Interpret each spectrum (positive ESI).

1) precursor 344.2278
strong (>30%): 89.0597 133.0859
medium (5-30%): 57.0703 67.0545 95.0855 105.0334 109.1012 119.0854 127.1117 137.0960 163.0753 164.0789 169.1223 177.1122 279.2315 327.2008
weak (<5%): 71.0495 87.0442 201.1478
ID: Likely heptaethylene glycol, OCCOCCOCCOCCOCCOCCOCCO (C14H30O8, [M+NH4]+). Retention 5.3 min.
Fragment ions: 327.2008 = C14H31O8+ (NH3 lost) | 201.1478 = C11H21O3+ | 177.1122 = C8H17O4+ (*CCOCCOCCOCCO) | 169.1223 = C10H17O2+ | 163.0753 = C10H11O2+ | 137.0960 = C9H13O+ | 133.0859 = C6H13O3+ (*CCOCCOCCO) | 127.1117 = C8H15O+ | 119.0854 = C9H11+ | 109.1012 = C8H13+ | 105.0334 = C7H5O+ | 95.0855 = C7H11+ | 89.0597 = C4H9O2+ (*CCOCCO) | 87.0442 = C4H7O2+ | 71.0495 = C4H7O+ | 67.0545 = C5H7+ | 57.0703 = C4H9+
Candidates for C14H30O8 [M+NH4]+, with the chance of each: heptaethylene glycol, OCCOCCOCCOCCOCCOCCOCCO (0.89) | not listed (0.11)

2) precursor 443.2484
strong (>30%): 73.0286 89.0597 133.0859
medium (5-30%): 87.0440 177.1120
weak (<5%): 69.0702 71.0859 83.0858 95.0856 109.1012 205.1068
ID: Likely formula C19H38O11 ([M+H]+, ion C19H39O11+). Retention 5.3 min.
Fragment ions: 205.1068 = C9H17O5+ | 177.1120 = C8H17O4+ | 133.0859 = C6H13O3+ | 109.1012 = C8H13+ | 95.0856 = C7H11+ | 89.0597 = C4H9O2+ | 87.0440 = C4H7O2+ | 83.0858 = C6H11+ | 73.0286 = C3H5O2+ | 71.0859 = C5H11+ | 69.0702 = C5H9+
Candidates for C19H38O11 [M+H]+, with the chance of each: O=COCCOCCOCCOCCOCCOCCOCCOCCOCCO (in silico) (0.17) | O=C(O)CCOCCOCCOCCOCCOCCOCCOCCOCCO (0.05) | not listed (0.78)

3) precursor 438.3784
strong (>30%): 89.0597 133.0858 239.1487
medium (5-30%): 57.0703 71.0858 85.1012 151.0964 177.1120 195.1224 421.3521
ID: Likely formula C23H48O6 ([M+NH4]+, ion C23H52NO6+). Retention 5.2 min.
Fragment ions: 421.3521 = C23H49O6+ (NH3 lost) | 239.1487 = C10H23O6+ | 195.1224 = C8H19O5+ | 151.0964 = C6H15O4+ | 85.1012 = C6H13+ | 71.0858 = C5H11+ | 57.0703 = C4H9+
Candidates for C23H48O6 [M+NH4]+, with the chance of each: 2-[2-[2-[2-(2-tridecoxyethoxy)ethoxy]ethoxy]ethoxy]ethanol, CCCCCCCCCCCCCOCCOCCOCCOCCOCCO (0.13) | CCCCCCCCCCCC(C)OCCOCCOCCOCCOCCO (in silico) (0.08) | CCCCCCCC(CCCCC)OCCOCCOCCOCCOCCO (0.03) | not listed (0.76)

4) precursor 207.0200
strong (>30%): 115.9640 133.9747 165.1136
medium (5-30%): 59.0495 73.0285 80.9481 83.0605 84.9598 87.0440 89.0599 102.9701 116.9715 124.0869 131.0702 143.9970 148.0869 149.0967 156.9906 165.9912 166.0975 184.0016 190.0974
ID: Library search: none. Formula: undetermined. Retention 5.2 min.

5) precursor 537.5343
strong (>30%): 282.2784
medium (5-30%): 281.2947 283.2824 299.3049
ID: [M+H]+ of C34H68N2O2; a weak lead is N-[2-(hexadecanoylamino)ethyl]hexadecanamide, CCCCCCCCCCCCCCCC(=O)NCCNC(=O)CCCCCCCCCCCCCCC or something close to it. Retention 5.3 min.
Fragment ions: 299.3049 = C18H39N2O+ | 282.2784 = C18H36NO+ | 281.2947 = C18H37N2+
Candidates for C34H68N2O2 [M+H]+, with the chance of each: N-[2-(hexadecanoylamino)ethyl]hexadecanamide, CCCCCCCCCCCCCCCC(=O)NCCNC(=O)CCCCCCCCCCCCCCC (0.68) | not listed (0.32)

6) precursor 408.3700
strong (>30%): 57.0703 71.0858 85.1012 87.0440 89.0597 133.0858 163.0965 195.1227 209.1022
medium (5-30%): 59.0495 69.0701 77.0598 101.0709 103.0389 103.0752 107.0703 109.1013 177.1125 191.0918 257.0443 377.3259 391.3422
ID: [M+NH4]+ of C22H46O5; a weak lead is 2-[2-[2-(2-tetradecoxyethoxy)ethoxy]ethoxy]ethanol, CCCCCCCCCCCCCCOCCOCCOCCOCCO or something close to it. Retention 5.1 min.
Fragment ions: 391.3422 = C22H47O5+ (NH3 lost) | 377.3259 = C21H45O5+ (CH5N lost) | 195.1227 = C8H19O5+ | 163.0965 = C7H15O4+ | 109.1013 = C8H13+ | 107.0703 = C4H11O3+ | 103.0752 = C5H11O2+ | 103.0389 = C4H7O3+ | 87.0440 = C4H7O2+ | 85.1012 = C6H13+ | 77.0598 = C3H9O2+ | 71.0858 = C5H11+ | 69.0701 = C5H9+ | 59.0495 = C3H7O+ | 57.0703 = C4H9+
Candidates for C22H46O5 [M+NH4]+, with the chance of each: 2-[2-[2-(2-tetradecoxyethoxy)ethoxy]ethoxy]ethanol, CCCCCCCCCCCCCCOCCOCCOCCOCCO (0.20) | not listed (0.80)

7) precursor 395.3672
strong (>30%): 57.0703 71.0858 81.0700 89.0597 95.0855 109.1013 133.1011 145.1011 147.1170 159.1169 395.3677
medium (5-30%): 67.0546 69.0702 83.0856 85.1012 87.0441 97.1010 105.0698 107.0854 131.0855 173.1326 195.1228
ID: Likely formula C29H50O2 ([M+H-2H2O]+, ion C29H47+). Retention 5.3 min.
Fragment ions: 395.3677 = C29H47+ (precursor) | 173.1326 = C13H17+ | 159.1169 = C12H15+ | 147.1170 = C11H15+ | 145.1011 = C11H13+ | 133.1011 = C10H13+ | 131.0855 = C10H11+ | 109.1013 = C8H13+ | 107.0854 = C8H11+ | 105.0698 = C8H9+ | 97.1010 = C7H13+ | 95.0855 = C7H11+ | 85.1012 = C6H13+ | 83.0856 = C6H11+ | 81.0700 = C6H9+ | 71.0858 = C5H11+ | 69.0702 = C5H9+ | 67.0546 = C5H7+ | 57.0703 = C4H9+

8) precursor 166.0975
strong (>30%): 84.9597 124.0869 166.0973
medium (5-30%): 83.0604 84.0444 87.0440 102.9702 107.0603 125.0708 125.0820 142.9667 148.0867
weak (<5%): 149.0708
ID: Likely formula C8H11N3O ([M+H]+, ion C8H12N3O+). Retention 5.2 min.
Fragment ions: 166.0973 = C8H12N3O+ (precursor) | 149.0708 = C8H9N2O+ (NH3 lost) | 148.0867 = C8H10N3+ (H2O lost) | 125.0708 = C6H9N2O+ (C2H3N lost) | 124.0869 = C6H10N3+ (C2H2O lost) | 107.0603 = C6H7N2+ (C2H5NO lost) | 84.0444 = C4H6NO+ (C4H6N2 lost) | 83.0604 = C4H7N2+ (C4H5NO lost)

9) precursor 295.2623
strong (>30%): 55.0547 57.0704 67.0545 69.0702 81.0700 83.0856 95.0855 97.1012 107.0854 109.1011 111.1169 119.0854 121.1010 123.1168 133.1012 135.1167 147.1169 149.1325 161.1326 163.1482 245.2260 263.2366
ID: Tentatively the lipid FA 18:1;O methyl ester (C19H36O3, [M+H-H2O]+). Retention 5.2 min.
Fragment ions: 263.2366 = C18H31O+ (CH4O lost) | 245.2260 = C18H29+ (CH6O2 lost) | 163.1482 = C12H19+ | 161.1326 = C12H17+ | 149.1325 = C11H17+ | 147.1169 = C11H15+ | 135.1167 = C10H15+ | 133.1012 = C10H13+ | 123.1168 = C9H15+ | 121.1010 = C9H13+ | 119.0854 = C9H11+ | 111.1169 = C8H15+ | 109.1011 = C8H13+ | 107.0854 = C8H11+ | 97.1012 = C7H13+ | 95.0855 = C7H11+ | 83.0856 = C6H11+ | 81.0700 = C6H9+ | 69.0702 = C5H9+ | 67.0545 = C5H7+ | 57.0704 = C4H9+ | 55.0547 = C4H7+

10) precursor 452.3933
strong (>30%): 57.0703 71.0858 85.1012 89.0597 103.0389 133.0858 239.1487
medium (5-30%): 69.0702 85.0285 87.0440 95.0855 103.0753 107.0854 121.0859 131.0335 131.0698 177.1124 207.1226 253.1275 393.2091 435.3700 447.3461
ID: [M+NH4]+ of C24H50O6; a weak lead is CCCCCCCCCCCCCCOCCOCCOCCOCCOCCO or something close to it. Likely class: Organooxygen compounds. Retention 5.1 min.
Fragment ions: 435.3700 = C24H51O6+ (NH3 lost) | 239.1487 = C10H23O6+ | 207.1226 = C9H19O5+ | 131.0698 = C6H11O3+ | 131.0335 = C5H7O4+ | 121.0859 = C5H13O3+ | 107.0854 = C8H11+ | 103.0753 = C5H11O2+ | 103.0389 = C4H7O3+ | 95.0855 = C7H11+ | 87.0440 = C4H7O2+ | 85.1012 = C6H13+ | 85.0285 = C4H5O2+ | 71.0858 = C5H11+ | 69.0702 = C5H9+ | 57.0703 = C4H9+
Candidates for C24H50O6 [M+NH4]+, with the chance of each: CCCCCCCCCCCCCCOCCOCCOCCOCCOCCO (0.63) | not listed (0.37)

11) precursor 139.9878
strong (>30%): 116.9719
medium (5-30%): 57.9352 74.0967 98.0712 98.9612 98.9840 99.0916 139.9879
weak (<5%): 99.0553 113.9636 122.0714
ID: Probably not a sample metabolite as such: nickel adduct ion, NiC4H6N2+. Retention 5.3 min.

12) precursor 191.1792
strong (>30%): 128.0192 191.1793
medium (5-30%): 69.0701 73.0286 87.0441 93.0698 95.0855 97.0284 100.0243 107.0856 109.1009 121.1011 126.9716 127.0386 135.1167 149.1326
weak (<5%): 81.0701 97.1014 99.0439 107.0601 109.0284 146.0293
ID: The ion is C14H23+. Retention 5.3 min.
Fragment ions: 191.1793 = C14H23+ (precursor) | 149.1326 = C11H17+ (C3H6 lost) | 135.1167 = C10H15+ (C4H8 lost) | 121.1011 = C9H13+ (C5H10 lost) | 109.1009 = C8H13+ (C6H10 lost) | 107.0856 = C8H11+ (C6H12 lost) | 97.1014 = C7H13+ (C7H10 lost) | 95.0855 = C7H11+ (C7H12 lost) | 93.0698 = C7H9+ (C7H14 lost) | 81.0701 = C6H9+ | 69.0701 = C5H9+

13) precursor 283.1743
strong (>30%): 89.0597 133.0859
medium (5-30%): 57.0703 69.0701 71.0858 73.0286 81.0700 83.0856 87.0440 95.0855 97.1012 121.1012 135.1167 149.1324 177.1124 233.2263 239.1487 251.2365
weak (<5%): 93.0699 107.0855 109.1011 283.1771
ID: Likely Hexaethylene glycol, OCCOCCOCCOCCOCCOCCO (C12H26O7, [M+H]+). Likely class: Organooxygen compounds. Retention 5.2 min.
Fragment ions: 283.1771 = C12H27O7+ (precursor) | 239.1487 = C10H23O6+ (C2H4O lost) | 177.1124 = C8H17O4+ (*CCOCCOCCOCCO) | 149.1324 = C11H17+ | 135.1167 = C10H15+ | 133.0859 = C6H13O3+ (*CCOCCOCCO) | 121.1012 = C9H13+ | 109.1011 = C8H13+ | 107.0855 = C8H11+ | 97.1012 = C7H13+ | 95.0855 = C7H11+ | 93.0699 = C7H9+ | 89.0597 = C4H9O2+ (*CCOCCO) | 87.0440 = C4H7O2+ | 83.0856 = C6H11+ | 81.0700 = C6H9+ | 73.0286 = C3H5O2+ | 71.0858 = C5H11+ | 69.0701 = C5H9+ | 57.0703 = C4H9+
Candidates for C12H26O7 [M+H]+, with the chance of each: Hexaethylene glycol, OCCOCCOCCOCCOCCOCCO (0.85) | not listed (0.15)

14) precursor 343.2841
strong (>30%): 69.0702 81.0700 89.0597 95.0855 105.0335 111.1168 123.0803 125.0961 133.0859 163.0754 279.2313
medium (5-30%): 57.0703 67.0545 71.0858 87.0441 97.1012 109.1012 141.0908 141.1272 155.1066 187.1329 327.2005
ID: Best ion formula, uncertain: C20H39O4+. Retention 5.3 min.
Fragment ions: 279.2313 = C18H31O2+ (C2H8O2 lost) | 187.1329 = C10H19O3+ | 155.1066 = C9H15O2+ | 141.1272 = C9H17O+ | 141.0908 = C8H13O2+ | 125.0961 = C8H13O+ | 123.0803 = C8H11O+ | 111.1168 = C8H15+ | 109.1012 = C8H13+ | 105.0335 = C7H5O+ | 97.1012 = C7H13+ | 95.0855 = C7H11+ | 87.0441 = C4H7O2+ | 81.0700 = C6H9+ | 71.0858 = C5H11+ | 69.0702 = C5H9+ | 67.0545 = C5H7+ | 57.0703 = C4H9+

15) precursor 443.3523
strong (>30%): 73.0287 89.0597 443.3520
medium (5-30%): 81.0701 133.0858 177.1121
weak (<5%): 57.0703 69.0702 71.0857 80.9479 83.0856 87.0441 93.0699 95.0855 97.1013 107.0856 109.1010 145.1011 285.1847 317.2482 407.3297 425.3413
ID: The ion is C29H47O3+. A better scan would help confirm this. Retention 5.3 min.
Fragment ions: 443.3520 = C29H47O3+ (precursor) | 425.3413 = C29H45O2+ (H2O lost) | 407.3297 = C29H43O+ (2 H2O lost) | 317.2482 = C21H33O2+ | 285.1847 = C19H25O2+ | 145.1011 = C11H13+ | 109.1010 = C8H13+ | 107.0856 = C8H11+ | 97.1013 = C7H13+ | 95.0855 = C7H11+ | 93.0699 = C7H9+ | 87.0441 = C4H7O2+ | 83.0856 = C6H11+ | 81.0701 = C6H9+ | 73.0287 = C3H5O2+ | 71.0857 = C5H11+ | 69.0702 = C5H9+ | 57.0703 = C4H9+

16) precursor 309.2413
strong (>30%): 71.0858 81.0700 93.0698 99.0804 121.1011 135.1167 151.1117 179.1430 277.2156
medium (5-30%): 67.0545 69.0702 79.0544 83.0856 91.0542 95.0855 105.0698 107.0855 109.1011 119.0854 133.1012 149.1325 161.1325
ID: Tentatively the lipid FA 18:3;O methyl ester (C19H32O3, [M+H]+). Retention 5.2 min.
Fragment ions: 277.2156 = C18H29O2+ (CH4O lost) | 179.1430 = C12H19O+ | 161.1325 = C12H17+ | 151.1117 = C10H15O+ | 149.1325 = C11H17+ | 135.1167 = C10H15+ | 133.1012 = C10H13+ | 121.1011 = C9H13+ | 119.0854 = C9H11+ | 109.1011 = C8H13+ | 107.0855 = C8H11+ | 105.0698 = C8H9+ | 99.0804 = C6H11O+ | 95.0855 = C7H11+ | 93.0698 = C7H9+ | 91.0542 = C7H7+ | 83.0856 = C6H11+ | 81.0700 = C6H9+ | 79.0544 = C6H7+ | 71.0858 = C5H11+ | 69.0702 = C5H9+ | 67.0545 = C5H7+

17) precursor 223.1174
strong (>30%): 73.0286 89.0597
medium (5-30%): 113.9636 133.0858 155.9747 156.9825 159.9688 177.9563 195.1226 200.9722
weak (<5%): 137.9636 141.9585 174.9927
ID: Tentatively 2-[2-[2-(2-hydroxyethoxy)ethoxy]ethoxy]ethyl formate, O=COCCOCCOCCOCCO (C9H18O6, [M+H]+). Likely class: Carboxylic acids and derivatives. Retention 5.2 min.
Fragment ions: 195.1226 = C8H19O5+ (CO lost) | 133.0858 = C6H13O3+ (C3H6O3 lost) | 89.0597 = C4H9O2+ | 73.0286 = C3H5O2+
Candidates for C9H18O6 [M+H]+, with the chance of each: 2-[2-[2-(2-hydroxyethoxy)ethoxy]ethoxy]ethyl formate, O=COCCOCCOCCOCCO (0.51) | not listed (0.49)

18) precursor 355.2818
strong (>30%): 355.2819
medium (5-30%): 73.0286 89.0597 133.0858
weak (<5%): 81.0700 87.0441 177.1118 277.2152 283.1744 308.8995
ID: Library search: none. Candidate ion formulas, none certain: C19H40NaO4+ (76% of fragment height). By mass alone: 89.0597 C4H9O2+, 87.0441 C4H7O2+, 73.0286 C3H5O2+. Commonly read as 89.0597 (polyethylene glycol unit), though other structures fit. Retention 5.2 min.

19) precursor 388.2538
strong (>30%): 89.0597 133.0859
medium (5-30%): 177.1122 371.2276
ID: Likely Octaethylene glycol, OCCOCCOCCOCCOCCOCCOCCOCCO (C16H34O9, [M+NH4]+). Retention 5.3 min.
Fragment ions: 371.2276 = C16H35O9+ (NH3 lost) | 177.1122 = C8H17O4+ (*CCOCCOCCOCCO) | 133.0859 = C6H13O3+ (*CCOCCOCCO) | 89.0597 = C4H9O2+ (*CCOCCO)
Candidates for C16H34O9 [M+NH4]+, with the chance of each: Octaethylene glycol, OCCOCCOCCOCCOCCOCCOCCOCCO (0.90) | not listed (0.10)

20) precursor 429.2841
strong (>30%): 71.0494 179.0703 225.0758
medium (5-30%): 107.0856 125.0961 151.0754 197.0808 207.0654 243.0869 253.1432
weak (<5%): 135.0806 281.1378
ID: Likely formula C23H40O7 ([M+H]+, ion C23H41O7+). Retention 5.2 min.
Fragment ions: 253.1432 = C14H21O4+ | 243.0869 = C11H15O6+ | 225.0758 = C11H13O5+ | 207.0654 = C11H11O4+ | 197.0808 = C10H13O4+ | 179.0703 = C10H11O3+ | 151.0754 = C9H11O2+ | 135.0806 = C9H11O+ | 125.0961 = C8H13O+ | 107.0856 = C8H11+ | 71.0494 = C4H7O+

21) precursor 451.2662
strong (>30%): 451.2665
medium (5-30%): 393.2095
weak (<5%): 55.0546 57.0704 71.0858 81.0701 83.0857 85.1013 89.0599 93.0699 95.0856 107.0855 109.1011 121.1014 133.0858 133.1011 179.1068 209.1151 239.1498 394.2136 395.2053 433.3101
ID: Likely formula C23H40O7 ([M+Na]+, ion C23H40NaO7+). This ion alone may not settle the call. Retention 5.2 min.
Fragment ions: 451.2665 = C23H40NaO7+ (precursor) | 395.2053 = C19H32NaO7+ (C4H8 lost) | 239.1498 = C10H23O6+ | 209.1151 = C10H18NaO3+ | 179.1068 = C11H15O2+ | 133.1011 = C10H13+ | 133.0858 = C6H13O3+ | 121.1014 = C9H13+ | 109.1011 = C8H13+ | 107.0855 = C8H11+ | 95.0856 = C7H11+ | 93.0699 = C7H9+ | 89.0599 = C4H9O2+ | 85.1013 = C6H13+ | 83.0857 = C6H11+ | 81.0701 = C6H9+ | 71.0858 = C5H11+ | 57.0704 = C4H9+ | 55.0546 = C4H7+

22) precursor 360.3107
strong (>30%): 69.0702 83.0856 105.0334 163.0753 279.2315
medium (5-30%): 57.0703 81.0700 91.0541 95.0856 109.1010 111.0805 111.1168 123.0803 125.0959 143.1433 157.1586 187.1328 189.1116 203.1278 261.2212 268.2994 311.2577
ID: Likely formula C20H38O4 ([M+NH4]+, ion C20H42NO4+). Retention 5.3 min.
Fragment ions: 311.2577 = C19H35O3+ (CH7NO lost) | 279.2315 = C18H31O2+ (C2H11NO2 lost) | 268.2994 = C18H38N+ (C2H4O4 lost) | 261.2212 = C18H29O+ (C2H13NO3 lost) | 203.1278 = C10H19O4+ | 189.1116 = C9H17O4+ | 187.1328 = C10H19O3+ | 157.1586 = C10H21O+ | 143.1433 = C9H19O+ | 125.0959 = C8H13O+ | 123.0803 = C8H11O+ | 111.1168 = C8H15+ | 111.0805 = C7H11O+ | 109.1010 = C8H13+ | 105.0334 = C7H5O+ | 95.0856 = C7H11+ | 91.0541 = C7H7+ | 83.0856 = C6H11+ | 81.0700 = C6H9+ | 69.0702 = C5H9+ | 57.0703 = C4H9+

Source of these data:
Source given for the study: environmental samples
Instrument: Q Exactive
Preparation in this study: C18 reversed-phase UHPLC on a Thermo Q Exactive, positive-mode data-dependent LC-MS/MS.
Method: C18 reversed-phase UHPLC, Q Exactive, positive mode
Dataset: EMP 500 Metabolomics
Tags: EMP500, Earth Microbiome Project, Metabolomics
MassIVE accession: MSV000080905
